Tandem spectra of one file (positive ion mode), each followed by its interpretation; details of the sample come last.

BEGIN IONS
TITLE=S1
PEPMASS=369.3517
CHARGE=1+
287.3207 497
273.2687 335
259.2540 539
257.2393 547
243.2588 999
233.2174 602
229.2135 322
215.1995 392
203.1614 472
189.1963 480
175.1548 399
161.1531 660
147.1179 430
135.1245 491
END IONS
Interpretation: Tentative composition C27H45+. A better scan would help confirm this. Some main peaks are unassigned, so the spectrum may be mixed. Eluted at 29.4 min.

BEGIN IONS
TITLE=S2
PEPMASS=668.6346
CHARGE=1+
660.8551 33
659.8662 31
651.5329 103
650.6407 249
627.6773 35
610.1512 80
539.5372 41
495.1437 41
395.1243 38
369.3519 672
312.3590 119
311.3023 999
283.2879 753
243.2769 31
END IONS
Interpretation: The ion is C45H82NO2+. Eluted at 29.4 min.

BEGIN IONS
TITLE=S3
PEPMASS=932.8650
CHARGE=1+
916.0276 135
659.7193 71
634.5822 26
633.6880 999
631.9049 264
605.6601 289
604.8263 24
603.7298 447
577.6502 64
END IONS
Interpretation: Tentative composition C59H114NO6+. Eluted at 29.4 min.

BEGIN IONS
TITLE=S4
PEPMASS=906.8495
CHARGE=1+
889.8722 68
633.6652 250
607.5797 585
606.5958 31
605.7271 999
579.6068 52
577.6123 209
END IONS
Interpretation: The ion is C57H112NO6+. A better scan would help confirm this. Eluted at 29.4 min.

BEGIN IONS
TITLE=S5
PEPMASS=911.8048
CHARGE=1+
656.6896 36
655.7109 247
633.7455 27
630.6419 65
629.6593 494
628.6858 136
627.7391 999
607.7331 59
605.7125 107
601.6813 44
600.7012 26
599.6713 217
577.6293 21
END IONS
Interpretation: The ion is C57H108NaO6+. A better scan would help confirm this. Eluted at 29.4 min.

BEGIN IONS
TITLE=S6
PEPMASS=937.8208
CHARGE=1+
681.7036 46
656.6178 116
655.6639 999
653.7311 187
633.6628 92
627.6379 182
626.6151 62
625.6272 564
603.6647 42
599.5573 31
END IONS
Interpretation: Likely formula C59H110O6 ([M+Na]+, ion C59H110NaO6+). Likely class: Glycerolipids. A better scan would help confirm this. Eluted at 29.4 min.

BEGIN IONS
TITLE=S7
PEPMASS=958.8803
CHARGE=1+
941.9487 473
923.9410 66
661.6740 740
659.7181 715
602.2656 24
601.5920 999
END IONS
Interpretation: The ion is C61H116NO6+. Likely class: Glycerolipids. A better scan would help confirm this. Eluted at 29.6 min.

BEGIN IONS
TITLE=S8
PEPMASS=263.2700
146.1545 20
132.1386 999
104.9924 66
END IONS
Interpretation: Tentative composition C14H35N2O2+. Eluted at 29.7 min.

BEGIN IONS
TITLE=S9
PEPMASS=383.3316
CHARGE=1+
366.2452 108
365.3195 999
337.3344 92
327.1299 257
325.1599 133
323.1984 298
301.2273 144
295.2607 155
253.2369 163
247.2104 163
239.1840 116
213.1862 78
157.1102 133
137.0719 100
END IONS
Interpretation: Tentative composition C27H43O+. Eluted at 29.8 min.

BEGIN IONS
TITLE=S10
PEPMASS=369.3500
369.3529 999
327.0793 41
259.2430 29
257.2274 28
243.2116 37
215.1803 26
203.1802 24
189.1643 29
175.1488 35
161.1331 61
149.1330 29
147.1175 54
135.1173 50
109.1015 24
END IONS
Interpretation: Tentative composition C27H45+. A better scan would help confirm this. Eluted at 29.8 min.

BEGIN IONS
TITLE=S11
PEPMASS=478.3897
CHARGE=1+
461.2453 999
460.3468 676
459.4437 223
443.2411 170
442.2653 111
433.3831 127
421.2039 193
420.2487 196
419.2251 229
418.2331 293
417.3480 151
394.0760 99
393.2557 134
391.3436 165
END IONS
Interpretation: Tentative composition C29H52NO4+. Eluted at 29.9 min.

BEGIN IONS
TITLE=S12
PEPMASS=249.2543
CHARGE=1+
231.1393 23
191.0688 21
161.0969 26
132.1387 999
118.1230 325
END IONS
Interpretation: Low-mass fragments fit 132.1387 C7H18NO+, 118.1230 C6H16NO+. No formula scored well. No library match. Eluted at 29.9 min.

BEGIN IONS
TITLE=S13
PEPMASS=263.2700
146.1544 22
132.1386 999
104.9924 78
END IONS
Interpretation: Tentative composition C14H35N2O2+. Eluted at 30.0 min.

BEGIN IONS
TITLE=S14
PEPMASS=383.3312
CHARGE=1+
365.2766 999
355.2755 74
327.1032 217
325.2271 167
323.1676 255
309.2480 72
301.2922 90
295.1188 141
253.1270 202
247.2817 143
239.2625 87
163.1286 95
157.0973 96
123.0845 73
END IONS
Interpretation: Tentative composition C27H43O+. A better scan would help confirm this. Eluted at 30.1 min.

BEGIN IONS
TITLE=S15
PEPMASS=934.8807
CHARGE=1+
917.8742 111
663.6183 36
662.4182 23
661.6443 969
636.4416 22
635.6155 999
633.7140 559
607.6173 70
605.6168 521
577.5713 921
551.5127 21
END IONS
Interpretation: Tentative composition C59H116NO6+. Eluted at 30.2 min.

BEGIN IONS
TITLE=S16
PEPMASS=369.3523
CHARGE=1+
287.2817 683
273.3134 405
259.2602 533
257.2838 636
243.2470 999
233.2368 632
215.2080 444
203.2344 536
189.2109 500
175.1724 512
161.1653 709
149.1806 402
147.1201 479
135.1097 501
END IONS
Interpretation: The ion is C27H45+. A better scan would help confirm this. Some main peaks are unassigned, so the spectrum may be mixed. Eluted at 30.3 min.

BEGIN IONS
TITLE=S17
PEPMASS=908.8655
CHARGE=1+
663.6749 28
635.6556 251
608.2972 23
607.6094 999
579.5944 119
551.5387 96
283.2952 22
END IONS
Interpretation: The ion is C57H114NO6+. Eluted at 30.3 min.

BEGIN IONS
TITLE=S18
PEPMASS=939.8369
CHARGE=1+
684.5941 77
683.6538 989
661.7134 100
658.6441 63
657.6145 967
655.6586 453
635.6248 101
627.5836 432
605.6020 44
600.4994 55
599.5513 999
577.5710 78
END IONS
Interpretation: Tentative composition C61H111O6+. A better scan would help confirm this. Eluted at 30.3 min.

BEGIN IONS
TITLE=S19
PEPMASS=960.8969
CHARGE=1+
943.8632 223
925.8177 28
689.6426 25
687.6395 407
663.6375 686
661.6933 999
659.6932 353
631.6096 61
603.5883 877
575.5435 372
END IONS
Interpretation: The ion is C61H118NO6+. Eluted at 30.3 min.

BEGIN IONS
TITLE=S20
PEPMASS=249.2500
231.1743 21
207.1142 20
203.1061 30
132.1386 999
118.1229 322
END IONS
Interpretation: No formula scored well. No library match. Eluted at 30.5 min.

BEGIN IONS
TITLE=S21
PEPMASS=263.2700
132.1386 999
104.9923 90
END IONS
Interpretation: Tentative composition C14H35N2O2+. Eluted at 30.5 min.

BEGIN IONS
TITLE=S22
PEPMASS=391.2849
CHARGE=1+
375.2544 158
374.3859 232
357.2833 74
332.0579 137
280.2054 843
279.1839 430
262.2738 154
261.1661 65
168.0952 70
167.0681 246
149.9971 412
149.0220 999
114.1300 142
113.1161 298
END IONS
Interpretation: Tentative composition C24H39O4+. Eluted at 30.6 min.

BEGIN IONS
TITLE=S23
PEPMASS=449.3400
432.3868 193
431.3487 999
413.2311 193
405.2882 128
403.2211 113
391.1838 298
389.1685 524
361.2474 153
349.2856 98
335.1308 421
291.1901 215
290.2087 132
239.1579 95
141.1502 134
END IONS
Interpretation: Tentative composition C26H45N2O4+. A better scan would help confirm this. Eluted at 30.6 min.

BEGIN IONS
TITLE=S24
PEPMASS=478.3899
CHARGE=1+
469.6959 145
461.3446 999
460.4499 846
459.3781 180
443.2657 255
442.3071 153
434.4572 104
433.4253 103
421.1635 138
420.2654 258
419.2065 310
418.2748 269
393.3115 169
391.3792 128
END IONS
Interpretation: Tentative composition C29H52NO4+. A better scan would help confirm this. Eluted at 30.7 min.

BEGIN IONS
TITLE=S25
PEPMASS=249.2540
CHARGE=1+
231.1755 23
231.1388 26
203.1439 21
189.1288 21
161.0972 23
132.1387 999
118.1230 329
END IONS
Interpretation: Low-mass fragments fit 132.1387 C7H18NO+, 118.1230 C6H16NO+. No formula scored well. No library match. Eluted at 30.7 min.

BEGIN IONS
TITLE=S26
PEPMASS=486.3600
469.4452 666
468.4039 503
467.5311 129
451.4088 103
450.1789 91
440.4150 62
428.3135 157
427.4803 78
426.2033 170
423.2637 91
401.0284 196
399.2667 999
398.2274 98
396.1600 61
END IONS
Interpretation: Tentative composition C30H48NO4+. A better scan would help confirm this. Eluted at 31.0 min.

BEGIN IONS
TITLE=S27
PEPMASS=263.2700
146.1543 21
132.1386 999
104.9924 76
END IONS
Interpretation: Tentative composition C14H35N2O2+. Eluted at 31.3 min.

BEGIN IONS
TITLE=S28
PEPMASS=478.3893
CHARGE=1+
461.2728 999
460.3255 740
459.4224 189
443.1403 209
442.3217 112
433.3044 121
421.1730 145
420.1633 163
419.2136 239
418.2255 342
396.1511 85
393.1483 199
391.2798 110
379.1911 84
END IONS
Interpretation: Tentative composition C29H52NO4+. A better scan would help confirm this. Eluted at 31.6 min.

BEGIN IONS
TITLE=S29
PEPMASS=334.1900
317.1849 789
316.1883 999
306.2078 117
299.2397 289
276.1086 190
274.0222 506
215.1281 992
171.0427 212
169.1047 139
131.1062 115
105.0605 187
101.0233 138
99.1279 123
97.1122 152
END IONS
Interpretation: Low-mass fragments fit 101.0233 C4H5O3+. No formula scored well. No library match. Eluted at 31.7 min.

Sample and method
Organism: Homo sapiens
Mass spectrometer: LTQ Velos ETD
Study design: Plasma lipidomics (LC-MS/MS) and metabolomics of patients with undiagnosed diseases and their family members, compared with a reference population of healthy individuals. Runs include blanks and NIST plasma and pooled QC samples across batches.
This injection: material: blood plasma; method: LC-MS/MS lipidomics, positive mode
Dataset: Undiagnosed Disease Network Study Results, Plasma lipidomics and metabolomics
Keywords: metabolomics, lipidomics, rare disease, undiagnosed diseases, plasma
